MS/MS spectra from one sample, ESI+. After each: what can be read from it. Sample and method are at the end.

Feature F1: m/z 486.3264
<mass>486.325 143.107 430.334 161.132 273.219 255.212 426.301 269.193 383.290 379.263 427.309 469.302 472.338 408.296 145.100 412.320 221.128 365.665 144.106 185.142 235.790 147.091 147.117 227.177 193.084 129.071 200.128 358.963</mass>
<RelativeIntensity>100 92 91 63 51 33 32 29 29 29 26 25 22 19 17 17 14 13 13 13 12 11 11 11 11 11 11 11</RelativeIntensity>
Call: Ion formula C22H48NO10+; adduct and structure open. A better scan would help confirm this. Retention time: 4.3 min.

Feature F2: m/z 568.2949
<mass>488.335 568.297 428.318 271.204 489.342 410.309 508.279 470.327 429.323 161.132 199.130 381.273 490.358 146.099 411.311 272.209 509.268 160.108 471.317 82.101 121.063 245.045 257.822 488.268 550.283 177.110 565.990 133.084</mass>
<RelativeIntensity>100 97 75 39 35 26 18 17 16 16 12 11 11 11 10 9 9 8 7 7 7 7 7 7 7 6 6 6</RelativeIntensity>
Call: Fragments with one fitting formula: 161.132 C12H17+, 160.108 C6H14N3O2+. No formula scored well. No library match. Retention time: 4.4 min.

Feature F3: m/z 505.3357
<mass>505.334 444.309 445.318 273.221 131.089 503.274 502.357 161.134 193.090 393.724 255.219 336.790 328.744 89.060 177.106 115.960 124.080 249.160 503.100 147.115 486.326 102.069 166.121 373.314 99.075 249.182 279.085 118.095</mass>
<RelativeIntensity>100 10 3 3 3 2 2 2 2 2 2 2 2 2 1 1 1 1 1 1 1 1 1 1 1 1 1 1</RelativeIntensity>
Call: Ion formula probably C26H49O9+. A better scan would help confirm this. Retention time: 4.4 min.

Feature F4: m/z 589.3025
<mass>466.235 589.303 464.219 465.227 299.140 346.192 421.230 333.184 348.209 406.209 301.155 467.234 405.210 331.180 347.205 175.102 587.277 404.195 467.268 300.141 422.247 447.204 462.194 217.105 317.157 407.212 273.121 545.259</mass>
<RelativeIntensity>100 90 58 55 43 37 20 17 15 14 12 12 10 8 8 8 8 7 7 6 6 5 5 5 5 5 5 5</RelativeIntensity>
<ann>"" "precursor" "" "C28H33O6+" "" "" "" "C23H25O2+" "C24H28O2+•" "C21H30N2O6+•" "C17H21N2O3+" "" "" "C22H23N2O+" "" "" "" "C24H26N3O3+" "C31H35N2O2+" "" "C30H32NO+" "C30H27N2O2+" "" "" "" "" "" ""</ann>
Call: Likely formula C33H40N4O6 ([M+H]+, ion C33H41N4O6+). Class: Tetrapyrroles and derivatives. Retention time: 4.2 min.
Possible structures for C33H40N4O6 [M+H]+ (probability): 0.13 CC=C1C(=CC2=NC(=Cc3[nH]c(CC4NC(=O)C(CC)=C4C)c(C)c3CCC(=O)O)C(CCC(=O)O)=C2C)NC(=O)C1C (in silico); 0.87 something else

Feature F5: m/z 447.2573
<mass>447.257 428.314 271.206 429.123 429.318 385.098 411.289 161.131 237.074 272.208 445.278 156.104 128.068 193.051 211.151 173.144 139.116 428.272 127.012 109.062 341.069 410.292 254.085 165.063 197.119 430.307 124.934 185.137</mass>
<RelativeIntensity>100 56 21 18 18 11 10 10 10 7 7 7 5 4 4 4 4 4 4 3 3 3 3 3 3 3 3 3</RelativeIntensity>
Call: Ion formula probably C20H40NaO9+. Another ion of the same compound would help confirm this. Retention time: 4.2 min.

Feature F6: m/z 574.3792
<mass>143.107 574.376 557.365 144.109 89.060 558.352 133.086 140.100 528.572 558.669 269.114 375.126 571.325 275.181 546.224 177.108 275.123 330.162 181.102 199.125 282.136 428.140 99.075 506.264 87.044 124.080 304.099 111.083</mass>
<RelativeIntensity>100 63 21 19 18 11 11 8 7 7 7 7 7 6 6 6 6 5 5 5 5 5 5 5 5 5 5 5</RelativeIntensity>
<ann>"C8H15O2+" "precursor" "" "" "C4H9O2+" "" "C6H13O3+" "" "" "" "" "" "" "" "" "" "" "" "" "" "" "" "" "" "C4H7O2+" "" "" ""</ann>
Call: Ion formula probably C26H56NO12+. Retention time: 4.3 min.

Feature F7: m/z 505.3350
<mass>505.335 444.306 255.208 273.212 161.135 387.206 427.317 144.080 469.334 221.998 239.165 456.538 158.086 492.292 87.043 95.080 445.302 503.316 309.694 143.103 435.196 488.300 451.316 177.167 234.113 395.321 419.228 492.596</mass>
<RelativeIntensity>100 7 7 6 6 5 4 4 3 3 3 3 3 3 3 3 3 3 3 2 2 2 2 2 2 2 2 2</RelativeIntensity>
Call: Ion formula probably C26H49O9+. A better scan would help confirm this. Retention time: 4.4 min.

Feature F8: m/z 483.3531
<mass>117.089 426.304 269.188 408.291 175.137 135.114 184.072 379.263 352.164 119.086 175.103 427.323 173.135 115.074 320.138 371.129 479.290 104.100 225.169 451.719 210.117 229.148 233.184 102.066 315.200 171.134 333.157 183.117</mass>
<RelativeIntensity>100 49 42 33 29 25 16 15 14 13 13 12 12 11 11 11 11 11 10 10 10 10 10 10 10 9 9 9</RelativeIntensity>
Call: Ion formula probably C24H51O9+. Some main peaks are unassigned, so the spectrum may be mixed. Retention time: 4.4 min.

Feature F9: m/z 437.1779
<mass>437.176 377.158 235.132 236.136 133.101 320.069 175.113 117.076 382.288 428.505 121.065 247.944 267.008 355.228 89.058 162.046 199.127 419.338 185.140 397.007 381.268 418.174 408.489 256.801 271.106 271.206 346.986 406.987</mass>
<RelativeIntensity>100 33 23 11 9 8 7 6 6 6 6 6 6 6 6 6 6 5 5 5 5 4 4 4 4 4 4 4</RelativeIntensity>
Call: Ion formula probably C20H30NaO9+. Retention time: 4.3 min.

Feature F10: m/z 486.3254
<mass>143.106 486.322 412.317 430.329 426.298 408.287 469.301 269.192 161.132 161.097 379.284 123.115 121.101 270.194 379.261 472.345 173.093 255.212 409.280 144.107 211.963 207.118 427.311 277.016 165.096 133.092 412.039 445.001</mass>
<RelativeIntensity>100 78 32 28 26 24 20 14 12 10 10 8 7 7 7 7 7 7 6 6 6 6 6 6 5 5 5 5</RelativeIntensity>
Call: Fragments with one fitting formula: 161.132 C12H17+, 121.101 C9H13+. Candidate ion formulas, none certain: C26H48NO5S+ (48% of fragment height). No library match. Retention time: 4.3 min.

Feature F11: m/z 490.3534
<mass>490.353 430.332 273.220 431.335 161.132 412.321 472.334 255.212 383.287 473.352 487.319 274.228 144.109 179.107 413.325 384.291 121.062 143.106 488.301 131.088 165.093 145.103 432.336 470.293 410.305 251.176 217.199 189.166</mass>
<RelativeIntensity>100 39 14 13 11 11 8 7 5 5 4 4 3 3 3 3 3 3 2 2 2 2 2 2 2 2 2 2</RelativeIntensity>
<ann>"precursor" "C27H44NO3+" "" "" "C12H17+" "C27H42NO2+" "" "" "" "" "" "" "" "" "" "" "" "C8H15O2+" "" "" "" "" "" "" "C27H40NO2+" "" "" ""</ann>
Call: Ion formula C29H48NO5+; adduct and structure open. A better scan would help confirm this. Retention time: 4.3 min.
Possible structures for C29H47NO5 [M+H]+ (probability): 0.06 CC(CCC(=O)NC(CCC=O)C(=O)O)C1CCC2C3CCC4CC(O)CCC4(C)C3CCC12C; 0.05 CC(=O)OC1CC2C3CCC4C(=O)C(O)CCC4(C)C3CCC2(C)C1C(C)C1NCC(C)CC1O; 0.89 something else

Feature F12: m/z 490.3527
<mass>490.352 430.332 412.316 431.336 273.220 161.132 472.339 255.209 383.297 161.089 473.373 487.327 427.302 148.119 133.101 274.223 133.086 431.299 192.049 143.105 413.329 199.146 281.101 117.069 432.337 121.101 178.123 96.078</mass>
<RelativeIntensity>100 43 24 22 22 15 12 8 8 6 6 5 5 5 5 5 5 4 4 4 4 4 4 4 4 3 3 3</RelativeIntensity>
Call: Likely formula C29H47NO5 ([M+H]+, ion C29H48NO5+). Retention time: 4.3 min.

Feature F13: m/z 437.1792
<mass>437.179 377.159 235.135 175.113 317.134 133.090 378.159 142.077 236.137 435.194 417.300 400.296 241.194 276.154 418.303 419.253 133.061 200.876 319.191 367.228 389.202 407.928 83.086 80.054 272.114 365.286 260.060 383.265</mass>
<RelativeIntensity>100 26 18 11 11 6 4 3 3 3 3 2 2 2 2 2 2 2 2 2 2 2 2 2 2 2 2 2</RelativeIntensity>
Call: Ion formula C20H30NaO9+; adduct and structure open. A better scan would help confirm this. Retention time: 4.3 min.

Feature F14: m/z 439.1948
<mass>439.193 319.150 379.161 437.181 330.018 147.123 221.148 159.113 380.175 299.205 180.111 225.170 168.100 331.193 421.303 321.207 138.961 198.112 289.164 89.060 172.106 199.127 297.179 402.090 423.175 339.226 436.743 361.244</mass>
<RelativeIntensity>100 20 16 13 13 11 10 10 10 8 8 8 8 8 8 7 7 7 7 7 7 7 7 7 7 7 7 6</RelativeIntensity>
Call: Ion formula probably C20H32NaO9+. A better scan would help confirm this. Retention time: 4.3 min.

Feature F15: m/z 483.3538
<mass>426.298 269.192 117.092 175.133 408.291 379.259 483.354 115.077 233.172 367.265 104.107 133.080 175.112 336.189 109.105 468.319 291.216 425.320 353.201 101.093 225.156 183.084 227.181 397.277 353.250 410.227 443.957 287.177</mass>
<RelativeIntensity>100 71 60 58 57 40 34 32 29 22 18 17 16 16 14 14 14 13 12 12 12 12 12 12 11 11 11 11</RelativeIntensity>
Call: Ion formula probably C24H51O9+. Retention time: 4.4 min.

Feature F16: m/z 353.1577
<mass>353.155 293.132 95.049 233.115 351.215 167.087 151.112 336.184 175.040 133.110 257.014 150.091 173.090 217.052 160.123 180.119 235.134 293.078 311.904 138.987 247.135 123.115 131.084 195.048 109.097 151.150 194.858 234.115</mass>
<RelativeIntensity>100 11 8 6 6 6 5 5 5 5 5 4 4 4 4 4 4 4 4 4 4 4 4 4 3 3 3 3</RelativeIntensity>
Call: Ion formula C16H26NaO7+; adduct and structure open. A better scan would help confirm this. Retention time: 4.2 min.

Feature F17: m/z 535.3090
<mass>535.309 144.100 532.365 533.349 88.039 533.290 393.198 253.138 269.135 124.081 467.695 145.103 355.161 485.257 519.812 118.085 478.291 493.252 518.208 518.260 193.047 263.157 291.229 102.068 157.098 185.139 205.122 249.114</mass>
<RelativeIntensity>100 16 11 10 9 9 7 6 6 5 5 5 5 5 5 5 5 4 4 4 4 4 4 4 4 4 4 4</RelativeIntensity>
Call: Ion formula probably C24H48NaO11+. Another ion of the same compound would help confirm this. Retention time: 4.3 min.

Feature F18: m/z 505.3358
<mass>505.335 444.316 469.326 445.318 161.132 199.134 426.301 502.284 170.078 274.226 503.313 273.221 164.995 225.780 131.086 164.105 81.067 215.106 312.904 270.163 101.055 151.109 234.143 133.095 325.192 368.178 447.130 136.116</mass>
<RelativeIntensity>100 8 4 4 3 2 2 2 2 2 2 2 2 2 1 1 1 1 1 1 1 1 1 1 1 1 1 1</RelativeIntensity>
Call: Ion formula probably C26H49O9+. A better scan would help confirm this. Retention time: 4.4 min.

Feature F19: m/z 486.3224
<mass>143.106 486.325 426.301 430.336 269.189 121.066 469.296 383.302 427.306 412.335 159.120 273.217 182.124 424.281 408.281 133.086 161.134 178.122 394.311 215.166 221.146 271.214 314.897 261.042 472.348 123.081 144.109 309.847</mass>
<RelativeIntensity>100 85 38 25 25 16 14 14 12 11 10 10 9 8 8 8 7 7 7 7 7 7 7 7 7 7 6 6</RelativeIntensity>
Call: Neutral losses: NH3 to 469.296, C2H4O2 to 426.301. Fragments with one fitting formula: 143.106 C8H15O2+, 133.086 C6H13O3+. No formula scored well. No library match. Retention time: 4.3 min.

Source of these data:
Organism or sample type: Homo sapiens
Mass spectrometer: maXis
Study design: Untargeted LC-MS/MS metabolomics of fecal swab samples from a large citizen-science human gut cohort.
Clinical group: unhealthy (not otherwise specified)
Extract: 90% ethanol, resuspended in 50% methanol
Material: feces
Dataset: AmericanGut3K dataset
